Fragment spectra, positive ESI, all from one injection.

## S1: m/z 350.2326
minor: 81.0965, 173.9151, 300.1950 [C19H26NO2+ (CH6O2 lost)]. moderate: 318.2060 [C19H28NO3+ (CH4O lost)], 332.2193. major: 350.2326 [precursor].
-> Likely formula C20H31NO4 ([M+H]+, ion C20H32NO4+). tR 230 s.
Possible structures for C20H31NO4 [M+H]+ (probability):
COC1=Cc2c(OC)cc(O)nc2C(O)CCCCCCCCCC1 (in silico): 0.06
COC1(COc2ccc(C)cc2)CCCN(CC2(O)CCOCC2)C1: 0.04
COC1(C)C=CC2(CO)C3CC4OCOC4CC3CN3CCCC1C32: 0.04
COC1(COc2ccccc2C)CCCN(CC2(O)CCOCC2)C1: 0.04
none of these: 0.82

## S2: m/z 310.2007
minor: 61.9092, 79.0387 [C2H7O3+], 79.0542 [C6H7+], 80.9479, 98.8938, 169.8286. moderate: 156.0114, 156.0768, 310.2003 [precursor]. major: 85.0284 [C4H5O2+].
-> Best ion formula, uncertain: C17H28NO4+. This spectrum alone may not be enough to confirm it. tR 233 s.

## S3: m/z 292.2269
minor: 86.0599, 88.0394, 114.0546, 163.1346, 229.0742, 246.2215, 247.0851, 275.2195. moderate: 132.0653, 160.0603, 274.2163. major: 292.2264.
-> Best ion formula, uncertain: C18H30NO2+. tR 238 s.

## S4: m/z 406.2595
minor: 80.9477, 91.8728, 102.9620, 129.0559, 148.9819. major: 260.2005 [C17H26NO+ (C6H10O4 lost)], 406.2580 [precursor].
-> Best ion formula, uncertain: C23H36NO5+. This scan alone may not settle the call. tR 238 s.

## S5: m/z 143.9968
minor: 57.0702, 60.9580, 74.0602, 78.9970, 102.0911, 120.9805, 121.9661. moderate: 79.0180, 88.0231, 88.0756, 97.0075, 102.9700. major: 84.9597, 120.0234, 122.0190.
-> Small ions: 79.0180 C5H3O+. Formula: undetermined. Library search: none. tR 240 s.

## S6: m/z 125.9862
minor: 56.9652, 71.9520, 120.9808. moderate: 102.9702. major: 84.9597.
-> Probably not a sample metabolite as such: calcium adduct ion, CaC3H4NO2+. tR 241 s.

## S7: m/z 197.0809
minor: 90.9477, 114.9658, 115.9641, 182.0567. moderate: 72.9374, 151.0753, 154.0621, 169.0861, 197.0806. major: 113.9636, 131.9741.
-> Likely formula C10H12O4 ([M+H]+, ion C10H13O4+). Some main peaks are unassigned, so the spectrum may be mixed. tR 241 s.

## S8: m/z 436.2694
minor: 291.2132, 418.2577 [C24H36NO5+ (H2O lost)]. major: 290.2109 [C18H28NO2+ (C6H10O4 lost)], 436.2689 [precursor].
-> The ion is C24H38NO6+. This scan alone may not settle the call. tR 242 s.

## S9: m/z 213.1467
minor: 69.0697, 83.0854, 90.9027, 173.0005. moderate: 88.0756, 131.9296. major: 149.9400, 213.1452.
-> Likely inorganic or metal-containing ion. tR 242 s.

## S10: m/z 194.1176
minor: 107.0490 [C7H7O+ (C4H9NO lost)], 111.9681, 112.9783, 129.9788, 135.0800 [C9H11O+ (C2H5NO lost)]. moderate: 58.0656 [C3H8N+ (C8H8O2 lost)], 71.9521, 130.9888. major: 135.0439 [C8H7O2+ (C3H9N lost)], 194.1174 [precursor].
-> Likely formula C11H16NO2 ([M]+, ion C11H16NO2+). tR 245 s.
Possible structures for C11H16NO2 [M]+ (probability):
(4-carboxyphenyl)methyl-trimethylazanium, C[N+](C)(C)Cc1ccc(C(=O)O)cc1: 0.48
(3-carboxyphenyl)methyl-trimethylazanium, C[N+](C)(C)Cc1cccc(C(=O)O)c1: 0.03
none of these: 0.49

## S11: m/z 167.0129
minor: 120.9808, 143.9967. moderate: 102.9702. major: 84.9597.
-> Probably not a sample metabolite as such: calcium adduct ion, CaC5H7N2O2+. tR 245 s.

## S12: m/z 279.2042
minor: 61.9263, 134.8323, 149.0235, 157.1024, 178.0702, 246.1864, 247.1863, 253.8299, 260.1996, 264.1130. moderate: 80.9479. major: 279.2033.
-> Best ion formula, uncertain: C14H28N2NaO2+. This ion alone may not settle the call. tR 246 s.

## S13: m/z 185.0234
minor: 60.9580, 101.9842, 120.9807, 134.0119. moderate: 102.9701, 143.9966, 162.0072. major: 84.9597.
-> Probably not a sample metabolite as such: calcium adduct ion, CaC5H9N2O3+. tR 247 s.

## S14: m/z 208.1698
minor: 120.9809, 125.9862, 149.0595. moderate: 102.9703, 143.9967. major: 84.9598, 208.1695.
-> Best ion formula, uncertain: C13H22NO+. This scan alone may not settle the call. Some main peaks are unassigned, so the spectrum may be mixed. tR 249 s.

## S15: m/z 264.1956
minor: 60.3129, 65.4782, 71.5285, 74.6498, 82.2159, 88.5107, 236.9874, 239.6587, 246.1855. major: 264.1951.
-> The ion is C16H26NO2+. This scan alone may not settle the call. tR 253 s.

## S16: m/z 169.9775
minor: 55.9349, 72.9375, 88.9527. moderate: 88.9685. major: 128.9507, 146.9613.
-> Likely inorganic or metal-containing ion. tR 253 s.

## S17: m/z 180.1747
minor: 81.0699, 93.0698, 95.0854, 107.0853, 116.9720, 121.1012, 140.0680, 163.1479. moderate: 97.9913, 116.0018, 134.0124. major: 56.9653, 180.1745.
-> The ion is C12H22N+. Possibly formed in the source. Some main peaks are unassigned, so the spectrum may be mixed. tR 258 s.

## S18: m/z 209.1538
minor: 69.0704 [C5H9+ (C8H12O2 lost)], 79.0543 [C6H7+ (C7H14O2 lost)], 83.0855 [C6H11+ (C7H10O2 lost)], 93.0698 [C7H9+ (C6H12O2 lost)], 96.0806, 102.9636, 107.0490 [C7H7O+ (C6H14O lost)], 110.0962, 111.0441 [C6H7O2+ (C7H14 lost)], 121.1011 [C9H13+ (C4H8O2 lost)], 125.9865, 132.0523, 138.1271, 143.9966, 149.0590, 163.1482 [C12H19+ (CH2O2 lost)], 180.1741, 187.0573, 191.1416, 202.7730. moderate: 67.0546 [C5H7+ (C8H14O2 lost)], 81.0701 [C6H9+ (C7H12O2 lost)], 95.0855 [C7H11+ (C6H10O2 lost)], 102.9702, 107.0855 [C8H11+ (C5H10O2 lost)], 209.1537 [precursor]. major: 84.9598, 135.0804 [C9H11O+ (C4H10O lost)].
-> The ion is C13H21O2+. tR 259 s.

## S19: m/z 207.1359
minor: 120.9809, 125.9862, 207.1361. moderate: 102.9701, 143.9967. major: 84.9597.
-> Best ion formula, uncertain: C11H20NaO2+. This ion alone may not settle the call. Some main peaks are unassigned, so the spectrum may be mixed. tR 261 s.

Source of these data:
Organism: Homo sapiens
Acquired on: Q Exactive
Study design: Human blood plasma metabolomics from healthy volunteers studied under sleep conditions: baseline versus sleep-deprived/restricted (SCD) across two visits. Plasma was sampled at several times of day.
Sample metadata: material: blood plasma; sampling clock time: 5:20; time: Visit1; extract: methanol-water (4:1); clinical group: sleep deprivation; method: C18 positive mode Q Exactive
Title: ONR Primary - Human-Plasma
